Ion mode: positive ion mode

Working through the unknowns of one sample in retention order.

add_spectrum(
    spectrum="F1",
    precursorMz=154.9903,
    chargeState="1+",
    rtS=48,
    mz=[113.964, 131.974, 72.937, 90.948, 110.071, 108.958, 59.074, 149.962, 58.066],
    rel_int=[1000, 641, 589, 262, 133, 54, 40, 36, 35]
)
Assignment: Reads as inorganic or metal-containing ion.

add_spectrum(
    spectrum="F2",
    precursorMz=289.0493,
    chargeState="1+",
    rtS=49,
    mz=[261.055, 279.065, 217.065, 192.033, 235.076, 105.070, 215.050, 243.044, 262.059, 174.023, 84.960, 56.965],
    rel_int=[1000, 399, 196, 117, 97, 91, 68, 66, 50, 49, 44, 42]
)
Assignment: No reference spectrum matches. No confident formula. Precursor loses CO to 261.055. Low-mass fragments fit 105.070 C8H9+.

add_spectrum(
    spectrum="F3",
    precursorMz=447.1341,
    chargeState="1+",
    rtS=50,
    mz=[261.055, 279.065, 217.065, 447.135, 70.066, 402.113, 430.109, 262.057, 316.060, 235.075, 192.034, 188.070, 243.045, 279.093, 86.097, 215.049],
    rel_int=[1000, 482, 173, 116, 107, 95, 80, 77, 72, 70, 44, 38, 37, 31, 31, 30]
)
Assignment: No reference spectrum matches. Candidate ion formulas, none certain: C20H23N4O6S+, score 0.63. If right, neutral C20H22N4O6S, [M+H]+. Under C20H23N4O6S+: fragments: 430.109 C20H20N3O6S+, 402.113 C19H20N3O5S+, 192.034 C6H10NO4S+, 70.066 C4H8N+.

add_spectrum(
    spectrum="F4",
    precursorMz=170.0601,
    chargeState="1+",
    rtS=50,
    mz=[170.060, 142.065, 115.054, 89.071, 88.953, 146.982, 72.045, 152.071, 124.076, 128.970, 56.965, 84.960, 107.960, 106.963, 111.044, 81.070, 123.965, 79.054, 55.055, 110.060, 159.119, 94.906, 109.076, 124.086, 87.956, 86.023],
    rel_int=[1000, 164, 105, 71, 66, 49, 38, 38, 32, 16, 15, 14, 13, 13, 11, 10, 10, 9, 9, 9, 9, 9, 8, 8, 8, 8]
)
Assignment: [M+H-H2O]+ of C11H9NO2; best candidate, uncertain: Indoleacrylic acid, O=C(O)C=Cc1c[nH]c2ccccc12.

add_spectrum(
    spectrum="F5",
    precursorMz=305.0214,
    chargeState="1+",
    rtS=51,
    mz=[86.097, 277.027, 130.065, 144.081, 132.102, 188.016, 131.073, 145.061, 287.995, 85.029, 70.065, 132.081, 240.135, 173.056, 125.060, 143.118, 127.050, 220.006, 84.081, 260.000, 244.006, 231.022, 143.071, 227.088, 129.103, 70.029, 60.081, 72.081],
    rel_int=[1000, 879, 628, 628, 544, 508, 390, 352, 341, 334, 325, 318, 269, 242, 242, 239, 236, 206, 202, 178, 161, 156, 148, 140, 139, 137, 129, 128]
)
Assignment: Likely iron adduct ion: FeC12H13N2O4+.

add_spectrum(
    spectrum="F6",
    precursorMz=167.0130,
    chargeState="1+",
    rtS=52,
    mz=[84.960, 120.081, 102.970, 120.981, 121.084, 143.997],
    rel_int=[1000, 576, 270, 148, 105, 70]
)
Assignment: Likely calcium adduct ion: CaC5H7N2O2+.

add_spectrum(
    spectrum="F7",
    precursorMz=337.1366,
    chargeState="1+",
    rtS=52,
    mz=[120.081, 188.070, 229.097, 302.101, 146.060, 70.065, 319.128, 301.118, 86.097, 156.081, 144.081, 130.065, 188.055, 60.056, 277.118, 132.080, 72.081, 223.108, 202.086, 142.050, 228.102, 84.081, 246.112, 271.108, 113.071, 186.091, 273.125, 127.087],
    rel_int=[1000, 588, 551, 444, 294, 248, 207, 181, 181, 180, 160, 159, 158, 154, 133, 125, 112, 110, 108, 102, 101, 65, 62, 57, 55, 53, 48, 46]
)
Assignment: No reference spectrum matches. Candidate ion formulas, none certain: C14H22N2NaO6+, score 0.49. Low-mass fragments fit 156.081 C11H10N+, 144.081 C10H10N+, 142.050 C6H8NO3+, 132.080 C9H10N+, 130.065 C9H8N+, 120.081 C8H10N+, 113.071 C5H9N2O+, 86.097 C5H12N+, 84.081 C5H10N+, 72.081 C4H10N+, 70.065 C4H8N+.

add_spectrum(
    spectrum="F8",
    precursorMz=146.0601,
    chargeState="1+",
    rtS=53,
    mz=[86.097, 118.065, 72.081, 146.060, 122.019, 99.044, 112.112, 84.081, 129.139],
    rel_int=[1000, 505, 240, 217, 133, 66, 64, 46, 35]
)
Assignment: Ion formula C9H8NO+; adduct and structure open. Much of the strong signal is not assigned to this ion.

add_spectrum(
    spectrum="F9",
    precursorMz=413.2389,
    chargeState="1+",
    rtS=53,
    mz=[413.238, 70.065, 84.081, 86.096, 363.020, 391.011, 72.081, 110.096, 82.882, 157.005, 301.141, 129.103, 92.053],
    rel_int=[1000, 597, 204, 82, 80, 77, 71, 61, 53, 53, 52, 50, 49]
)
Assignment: Best ion formula, uncertain: C19H33N4O6+. This ion alone may not settle the call.
Peak assignments: 70.065 = C4H8N+; 72.081 = C4H10N+; 84.081 = C5H10N+; 86.096 = C5H12N+; 110.096 = C7H12N+; 129.103 = C6H13N2O+; 301.141 = C13H21N2O6+ (C6H12N2 lost); 413.238 = precursor

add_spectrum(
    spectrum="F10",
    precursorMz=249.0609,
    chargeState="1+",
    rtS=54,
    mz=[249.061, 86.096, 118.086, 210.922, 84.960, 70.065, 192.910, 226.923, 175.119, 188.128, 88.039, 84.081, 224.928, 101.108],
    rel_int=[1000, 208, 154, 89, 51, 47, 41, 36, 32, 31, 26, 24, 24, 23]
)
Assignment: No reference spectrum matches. No confident formula. Low-mass fragments fit 88.039 C3H6NO2+, 70.065 C4H8N+.

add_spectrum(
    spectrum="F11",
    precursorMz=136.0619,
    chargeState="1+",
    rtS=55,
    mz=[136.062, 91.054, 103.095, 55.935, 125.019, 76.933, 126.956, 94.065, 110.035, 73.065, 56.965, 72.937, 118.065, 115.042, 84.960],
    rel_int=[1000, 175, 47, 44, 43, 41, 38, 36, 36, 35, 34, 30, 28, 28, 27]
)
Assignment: Ion formula C5H6N5+; adduct and structure open. A better scan would help confirm this.

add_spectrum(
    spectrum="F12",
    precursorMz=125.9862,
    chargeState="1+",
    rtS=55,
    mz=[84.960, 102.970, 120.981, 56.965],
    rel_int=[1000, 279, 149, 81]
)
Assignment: Likely calcium adduct ion: CaC3H4NO2+.

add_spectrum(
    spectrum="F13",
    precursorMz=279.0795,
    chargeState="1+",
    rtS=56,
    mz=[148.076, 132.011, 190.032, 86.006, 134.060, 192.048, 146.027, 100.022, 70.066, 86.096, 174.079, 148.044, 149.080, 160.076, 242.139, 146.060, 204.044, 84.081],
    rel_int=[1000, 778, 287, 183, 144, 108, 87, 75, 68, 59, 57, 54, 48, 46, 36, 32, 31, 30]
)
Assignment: [M+H]+ of C13H14N2O3S; best candidate, uncertain: O=C(O)C1CSC(Cc2c[nH]c3ccc(O)cc23)N1.
Peak assignments: 70.066 = C4H8N+; 86.006 = C3H4NS+ (C10H11NO3 lost); 100.022 = C4H6NS+ (C9H9NO3 lost); 132.011 = C4H6NO2S+ (C9H9NO lost); 134.060 = C8H8NO+ (C5H7NO2S lost); 146.027 = C5H8NO2S+ (C8H7NO lost); 148.044 = C5H10NO2S+ (C8H5NO lost); 148.076 = C9H10NO+ (C4H5NO2S lost); 160.076 = C10H10NO+ (C3H5NO2S lost); 190.032 = C10H8NOS+ (C3H7NO2 lost); 192.048 = C10H10NOS+ (C3H5NO2 lost)
Chance of each structure for C13H14N2O3S [M+H]+: O=C(O)C1CSC(Cc2c[nH]c3ccc(O)cc23)N1 0.66; something else 0.34

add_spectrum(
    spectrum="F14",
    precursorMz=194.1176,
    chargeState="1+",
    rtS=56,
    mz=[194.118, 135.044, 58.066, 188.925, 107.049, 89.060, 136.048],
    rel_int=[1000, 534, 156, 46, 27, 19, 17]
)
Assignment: [M]+ of C11H16NO2; best candidate, uncertain: (4-carboxyphenyl)methyl-trimethylazanium, C[N+](C)(C)Cc1ccc(C(=O)O)cc1.
Peak assignments: 58.066 = C3H8N+ (C8H8O2 lost); 107.049 = C7H7O+ (C4H9NO lost); 135.044 = C8H7O2+ (C3H9N lost); 194.118 = precursor
Chance of each structure for C11H16NO2 [M]+: (4-carboxyphenyl)methyl-trimethylazanium, C[N+](C)(C)Cc1ccc(C(=O)O)cc1 0.57; (3-carboxyphenyl)methyl-trimethylazanium, C[N+](C)(C)Cc1cccc(C(=O)O)c1 0.06; something else 0.37

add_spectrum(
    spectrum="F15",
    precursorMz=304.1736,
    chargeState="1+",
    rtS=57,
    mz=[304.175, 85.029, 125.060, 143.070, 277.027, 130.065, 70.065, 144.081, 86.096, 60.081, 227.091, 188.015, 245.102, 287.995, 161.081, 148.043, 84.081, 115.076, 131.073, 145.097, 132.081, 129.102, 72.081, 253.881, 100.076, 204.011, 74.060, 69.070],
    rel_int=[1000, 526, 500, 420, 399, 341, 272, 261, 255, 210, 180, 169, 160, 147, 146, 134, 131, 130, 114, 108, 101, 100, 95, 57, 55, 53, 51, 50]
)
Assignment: Likely formula C14H25NO6 ([M+H]+, ion C14H26NO6+).
Peak assignments: 60.081 = C3H10N+; 69.070 = C5H9+; 70.065 = C4H8N+; 72.081 = C4H10N+; 74.060 = C3H8NO+; 84.081 = C5H10N+; 85.029 = C4H5O2+; 86.096 = C5H12N+; 100.076 = C5H10NO+; 115.076 = C6H11O2+ (C8H15NO4 lost); 125.060 = C7H9O2+ (C7H17NO4 lost); 130.065 = C9H8N+ (C5H18O6 lost); 131.073 = C9H9N+•; 132.081 = C9H10N+ (C5H16O6 lost); 143.070 = C7H11O3+ (C7H15NO3 lost); 144.081 = C10H10N+ (C4H16O6 lost); 161.081 = C7H13O4+ (C7H13NO2 lost); 227.091 = C11H15O5+ (C3H11NO lost); 245.102 = C11H17O6+ (C3H9N lost); 304.175 = precursor

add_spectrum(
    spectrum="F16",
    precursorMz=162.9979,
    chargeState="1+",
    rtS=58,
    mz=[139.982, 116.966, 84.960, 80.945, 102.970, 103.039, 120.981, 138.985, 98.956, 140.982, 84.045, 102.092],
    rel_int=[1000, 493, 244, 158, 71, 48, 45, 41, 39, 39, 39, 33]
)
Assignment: Reads as inorganic or metal-containing ion. A better scan would help confirm this.

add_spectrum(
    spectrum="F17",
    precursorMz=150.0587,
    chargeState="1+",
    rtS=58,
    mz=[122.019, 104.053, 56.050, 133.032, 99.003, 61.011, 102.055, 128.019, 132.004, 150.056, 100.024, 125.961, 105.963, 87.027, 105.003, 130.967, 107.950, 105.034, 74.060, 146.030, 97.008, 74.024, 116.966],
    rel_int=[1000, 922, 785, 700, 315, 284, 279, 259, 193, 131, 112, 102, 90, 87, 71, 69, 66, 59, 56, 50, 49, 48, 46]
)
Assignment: [M+H]+ of C5H11NO2S; best candidate, uncertain: Methionine, CSCCC(N)C(=O)O. Likely class: Carboxylic acids and derivatives.
Peak assignments: 56.050 = C3H6N+ (C2H6O2S lost); 61.011 = C2H5S+ (C3H7NO2 lost); 74.024 = C2H4NO2+ (C3H8S lost); 74.060 = C3H8NO+ (C2H4OS lost); 87.027 = C4H7S+ (CH5NO2 lost); 102.055 = C4H8NO2+ (CH4S lost); 104.053 = C4H10NS+ (CH2O2 lost); 133.032 = C5H9O2S+ (NH3 lost)
Chance of each structure for C5H11NO2S [M+H]+: Methionine, CSCCC(N)C(=O)O 0.62; something else 0.38

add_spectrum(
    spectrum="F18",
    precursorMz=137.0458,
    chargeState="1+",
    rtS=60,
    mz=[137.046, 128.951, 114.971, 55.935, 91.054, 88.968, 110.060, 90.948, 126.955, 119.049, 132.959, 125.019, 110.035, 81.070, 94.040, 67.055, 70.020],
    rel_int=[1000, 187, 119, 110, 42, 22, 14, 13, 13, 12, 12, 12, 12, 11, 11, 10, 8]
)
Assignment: Best ion formula, uncertain: C5H5N4O+. May be an in-source fragment.

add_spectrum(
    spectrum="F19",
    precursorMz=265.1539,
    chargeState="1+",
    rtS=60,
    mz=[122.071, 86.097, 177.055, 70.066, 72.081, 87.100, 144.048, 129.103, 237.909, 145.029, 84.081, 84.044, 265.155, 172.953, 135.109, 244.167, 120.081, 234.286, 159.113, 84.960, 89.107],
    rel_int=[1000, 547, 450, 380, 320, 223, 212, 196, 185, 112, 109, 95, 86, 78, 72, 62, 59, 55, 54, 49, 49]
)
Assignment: Ion formula C14H21N2O3+; adduct and structure open. Likely class: Cinnamic acids and derivatives.
Peak assignments: 70.066 = C4H8N+ (C10H13NO3 lost); 72.081 = C4H10N+ (C10H11NO3 lost); 84.044 = C4H6NO+ (C10H15NO2 lost); 84.081 = C5H10N+ (C9H11NO3 lost); 86.097 = C5H12N+ (C9H9NO3 lost); 120.081 = C8H10N+ (C6H11NO3 lost); 129.103 = C6H13N2O+ (C8H8O2 lost); 145.029 = C9H5O2+ (C5H16N2O lost); 159.113 = C7H15N2O2+ (C7H6O lost); 177.055 = C10H9O3+ (C4H12N2 lost); 265.155 = precursor
